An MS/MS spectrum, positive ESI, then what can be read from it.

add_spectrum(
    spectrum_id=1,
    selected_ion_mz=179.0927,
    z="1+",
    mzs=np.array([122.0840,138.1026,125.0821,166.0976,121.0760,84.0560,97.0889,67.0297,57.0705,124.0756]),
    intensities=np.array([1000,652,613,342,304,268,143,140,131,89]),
    label=["C7H10N2+•","","C5H9N4+ loss of C3H2O","","C7H9N2+ loss of CH2N2O","C3H6N3+ loss of C5H5NO","","C3H3N2+","C4H9+","C7H10NO+ loss of CHN3"]
)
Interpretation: Ion formula C8H11N4O+; adduct and structure open. This scan alone may not settle the call. Elutes at 15.2 min.

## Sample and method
MS platform: Q Exactive HF
Preparation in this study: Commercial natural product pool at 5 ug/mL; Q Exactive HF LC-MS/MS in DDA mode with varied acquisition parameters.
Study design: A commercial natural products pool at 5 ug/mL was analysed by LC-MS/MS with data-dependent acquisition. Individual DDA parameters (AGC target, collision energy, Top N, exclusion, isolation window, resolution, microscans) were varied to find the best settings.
Method: DDA, isotope exclusion off
Material: commercial natural products pool
Dose: 5 ug/mL
Study: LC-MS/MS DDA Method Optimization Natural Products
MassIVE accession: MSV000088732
